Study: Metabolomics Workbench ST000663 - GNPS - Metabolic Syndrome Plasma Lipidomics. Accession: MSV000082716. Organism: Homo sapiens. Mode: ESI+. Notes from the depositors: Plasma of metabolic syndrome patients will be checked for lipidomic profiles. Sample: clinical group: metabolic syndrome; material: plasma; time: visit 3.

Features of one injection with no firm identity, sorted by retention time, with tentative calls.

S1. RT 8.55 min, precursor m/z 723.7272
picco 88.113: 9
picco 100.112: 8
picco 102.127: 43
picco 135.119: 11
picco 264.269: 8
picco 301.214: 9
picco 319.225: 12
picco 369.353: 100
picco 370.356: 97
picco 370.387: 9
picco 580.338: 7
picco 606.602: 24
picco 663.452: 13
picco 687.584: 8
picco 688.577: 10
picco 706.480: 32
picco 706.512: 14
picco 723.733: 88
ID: Small ions: 102.127 C6H16N+, 100.112 C6H14N+, 88.113 C5H14N+. Tentative formulas, best first: C46H95N2O3+ (score 0.26, explains 60%). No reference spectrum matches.

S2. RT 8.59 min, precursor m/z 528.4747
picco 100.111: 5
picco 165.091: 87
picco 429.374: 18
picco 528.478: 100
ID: Ion formula probably C35H62NO2+. Likely class: Prenol lipids. Estimated probability 0.75.
Annotated peaks: 528.478: precursor; 429.374: C29H49O2+ (C6H13N lost); 165.091: C10H13O2+

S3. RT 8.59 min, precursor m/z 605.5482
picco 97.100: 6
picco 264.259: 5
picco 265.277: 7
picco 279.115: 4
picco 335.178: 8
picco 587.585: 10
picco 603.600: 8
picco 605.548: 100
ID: Ion formula probably C39H73O4+. Another ion of the same compound would help confirm this.

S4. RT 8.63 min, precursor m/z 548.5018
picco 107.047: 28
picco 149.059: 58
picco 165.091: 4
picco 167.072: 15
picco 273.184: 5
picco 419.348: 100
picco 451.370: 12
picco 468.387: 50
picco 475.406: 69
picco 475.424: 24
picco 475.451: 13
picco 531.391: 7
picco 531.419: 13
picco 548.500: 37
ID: Composition C35H66NO3+; not identified further. A better scan would help confirm this.

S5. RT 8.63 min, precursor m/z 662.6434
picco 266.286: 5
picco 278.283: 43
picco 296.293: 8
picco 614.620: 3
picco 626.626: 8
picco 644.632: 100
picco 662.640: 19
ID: Tentatively the lipid Cer 43:2;O2 (C43H83NO3, [M+H]+). Estimated probability 0.59.
Annotated peaks: 662.640: precursor; 644.632: C43H82NO2+ (H2O lost); 626.626: C43H80NO+ (2 H2O lost); 296.293: C19H38NO+; 278.283: C19H36N+; 266.286: C18H36N+

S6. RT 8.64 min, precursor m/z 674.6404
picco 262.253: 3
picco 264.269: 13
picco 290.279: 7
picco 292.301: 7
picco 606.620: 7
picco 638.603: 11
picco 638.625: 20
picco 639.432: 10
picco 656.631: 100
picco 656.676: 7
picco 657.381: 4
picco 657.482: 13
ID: Tentatively the lipid Cer 44:3;O2 (C44H83NO3, [M+H]+). A better scan would help confirm this. Estimated probability 0.50.
Annotated peaks: 656.631: C44H82NO2+ (H2O lost); 638.625: C44H80NO+ (2 H2O lost); 638.603: C44H78O2+•; 606.620: C40H80NO2+ (C4H4O lost); 292.301: C20H38N+; 264.269: C18H34N+

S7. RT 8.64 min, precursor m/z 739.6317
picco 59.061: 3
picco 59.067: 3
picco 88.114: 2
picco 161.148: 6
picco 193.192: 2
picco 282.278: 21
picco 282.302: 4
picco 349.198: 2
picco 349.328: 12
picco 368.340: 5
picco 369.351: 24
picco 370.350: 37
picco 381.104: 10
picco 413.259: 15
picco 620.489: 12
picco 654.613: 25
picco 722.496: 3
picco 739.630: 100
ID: Ion formula probably C47H83N2O4+. Another ion of the same compound would help confirm this.

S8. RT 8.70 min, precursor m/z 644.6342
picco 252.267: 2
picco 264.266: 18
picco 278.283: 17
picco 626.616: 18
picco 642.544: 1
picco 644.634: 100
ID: Composition C43H82NO2+; not identified further. A better scan would help confirm this.

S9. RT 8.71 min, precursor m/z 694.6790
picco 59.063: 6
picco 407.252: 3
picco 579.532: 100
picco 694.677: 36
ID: Reads as inorganic or metal-containing ion. Estimated probability 0.80.

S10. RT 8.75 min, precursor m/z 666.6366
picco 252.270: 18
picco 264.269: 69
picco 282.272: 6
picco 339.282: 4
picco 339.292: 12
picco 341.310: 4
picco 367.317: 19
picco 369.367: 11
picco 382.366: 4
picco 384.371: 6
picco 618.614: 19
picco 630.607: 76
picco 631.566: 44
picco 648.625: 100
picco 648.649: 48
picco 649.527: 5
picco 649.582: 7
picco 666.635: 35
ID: Ion formula probably C42H84NO4+. A better scan would help confirm this.

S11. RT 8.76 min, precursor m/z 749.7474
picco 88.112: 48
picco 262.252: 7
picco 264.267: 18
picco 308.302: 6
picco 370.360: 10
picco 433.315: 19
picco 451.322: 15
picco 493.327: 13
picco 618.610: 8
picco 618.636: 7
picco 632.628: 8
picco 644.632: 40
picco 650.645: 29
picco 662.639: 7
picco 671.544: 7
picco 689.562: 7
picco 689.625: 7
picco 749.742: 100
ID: Ion formula probably C48H97N2O3+. A better scan would help confirm this.

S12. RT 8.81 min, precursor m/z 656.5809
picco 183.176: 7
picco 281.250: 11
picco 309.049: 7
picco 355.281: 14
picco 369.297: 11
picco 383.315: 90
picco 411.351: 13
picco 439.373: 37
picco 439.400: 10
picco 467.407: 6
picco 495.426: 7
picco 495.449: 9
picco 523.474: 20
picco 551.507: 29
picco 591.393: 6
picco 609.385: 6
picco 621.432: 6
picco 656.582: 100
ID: Composition C39H78NO6+; not identified further. Likely class: Glycerolipids. A better scan would help confirm this. Estimated probability 0.97.
Annotated peaks: 656.582: precursor; 551.507: C38H65NO+•; 467.407: C29H55O4+ (C10H23NO2 lost); 383.315: C23H43O4+

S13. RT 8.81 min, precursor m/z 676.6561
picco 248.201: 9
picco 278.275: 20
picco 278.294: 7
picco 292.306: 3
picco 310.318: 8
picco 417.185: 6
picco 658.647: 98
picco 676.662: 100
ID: Ion formula probably C44H86NO3+. Likely class: Sphingolipids. Estimated probability 0.81.
Annotated peaks: 676.662: precursor; 658.647: C44H84NO2+ (H2O lost); 248.201: C16H26NO+

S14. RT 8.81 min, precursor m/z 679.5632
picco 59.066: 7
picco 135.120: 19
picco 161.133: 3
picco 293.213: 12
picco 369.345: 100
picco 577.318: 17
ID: Ion formula probably C45H75O4+. A better scan would help confirm this.

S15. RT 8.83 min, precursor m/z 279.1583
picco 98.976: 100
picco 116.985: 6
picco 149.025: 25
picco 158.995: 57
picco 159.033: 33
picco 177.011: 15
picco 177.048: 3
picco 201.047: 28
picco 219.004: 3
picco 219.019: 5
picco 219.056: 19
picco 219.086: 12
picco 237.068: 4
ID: Likely calcium adduct ion: CaC10H27N2O4+. Estimated probability 0.73.

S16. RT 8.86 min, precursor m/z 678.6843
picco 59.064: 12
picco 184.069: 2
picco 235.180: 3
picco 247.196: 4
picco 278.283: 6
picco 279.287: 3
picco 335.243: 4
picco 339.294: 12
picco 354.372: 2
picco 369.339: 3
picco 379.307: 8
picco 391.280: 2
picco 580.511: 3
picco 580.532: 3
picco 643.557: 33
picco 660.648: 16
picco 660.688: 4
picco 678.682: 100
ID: Reads as inorganic or metal-containing ion. A better scan would help confirm this. Estimated probability 0.78.

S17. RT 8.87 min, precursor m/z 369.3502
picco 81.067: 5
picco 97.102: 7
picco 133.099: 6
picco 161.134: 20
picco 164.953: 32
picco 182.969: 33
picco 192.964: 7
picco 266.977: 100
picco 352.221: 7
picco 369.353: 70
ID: Ion formula probably C27H45+. A better scan would help confirm this.

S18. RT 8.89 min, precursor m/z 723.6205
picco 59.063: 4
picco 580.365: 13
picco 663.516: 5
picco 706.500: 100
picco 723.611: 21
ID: Ion formula probably C43H83N2O6+. Another ion of the same compound would help confirm this. Some main peaks are unassigned, so the spectrum may be mixed.

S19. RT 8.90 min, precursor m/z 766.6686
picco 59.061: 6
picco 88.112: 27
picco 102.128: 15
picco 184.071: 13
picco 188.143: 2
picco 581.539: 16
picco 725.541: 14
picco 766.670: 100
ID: Small ions: 102.128 C6H16N+, 88.112 C5H14N+. Formula: undetermined. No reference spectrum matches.

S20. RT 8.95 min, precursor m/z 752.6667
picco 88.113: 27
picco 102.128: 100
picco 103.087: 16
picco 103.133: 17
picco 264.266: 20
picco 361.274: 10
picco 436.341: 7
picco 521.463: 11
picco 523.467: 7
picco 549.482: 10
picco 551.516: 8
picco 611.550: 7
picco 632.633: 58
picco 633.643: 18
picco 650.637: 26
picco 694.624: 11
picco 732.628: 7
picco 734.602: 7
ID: Small ions: 103.087 C4H11N2O+, 102.128 C6H16N+. Formula: undetermined. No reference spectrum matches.

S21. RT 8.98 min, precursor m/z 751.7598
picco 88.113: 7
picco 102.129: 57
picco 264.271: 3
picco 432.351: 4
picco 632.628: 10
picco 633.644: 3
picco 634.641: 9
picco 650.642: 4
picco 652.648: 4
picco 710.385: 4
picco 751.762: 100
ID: Small ions: 102.129 C6H16N+, 88.113 C5H14N+. Tentative formulas, best first: C48H99N2O3+ (score 0.16, explains 44%). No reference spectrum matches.

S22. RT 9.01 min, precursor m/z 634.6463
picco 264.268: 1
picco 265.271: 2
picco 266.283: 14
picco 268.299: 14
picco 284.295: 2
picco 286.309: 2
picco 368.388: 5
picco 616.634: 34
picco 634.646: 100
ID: Composition C42H84NO2+; not identified further.

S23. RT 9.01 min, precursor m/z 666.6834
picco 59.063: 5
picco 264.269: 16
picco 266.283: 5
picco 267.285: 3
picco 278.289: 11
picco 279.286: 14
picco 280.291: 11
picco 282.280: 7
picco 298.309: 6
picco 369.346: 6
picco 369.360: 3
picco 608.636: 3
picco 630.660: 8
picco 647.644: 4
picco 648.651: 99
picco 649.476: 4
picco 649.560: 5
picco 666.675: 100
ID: Reads as inorganic or metal-containing ion. A better scan would help confirm this. Estimated probability 0.72.

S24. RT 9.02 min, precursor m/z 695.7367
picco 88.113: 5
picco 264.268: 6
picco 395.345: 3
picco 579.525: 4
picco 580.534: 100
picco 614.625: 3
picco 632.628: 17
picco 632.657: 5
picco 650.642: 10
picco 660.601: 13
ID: Reads as inorganic or metal-containing ion. Estimated probability 0.80.

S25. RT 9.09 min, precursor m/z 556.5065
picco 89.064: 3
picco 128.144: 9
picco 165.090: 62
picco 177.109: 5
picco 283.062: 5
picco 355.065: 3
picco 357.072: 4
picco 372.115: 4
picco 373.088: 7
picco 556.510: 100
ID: Tentative formulas, best first: C37H66NO2+ (score 0.68, explains 52%). If right, neutral C37H65NO2, [M+H]+. Assuming C37H66NO2+: peaks explained: 165.090 C10H13O2+, 128.144 C8H18N+. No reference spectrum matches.
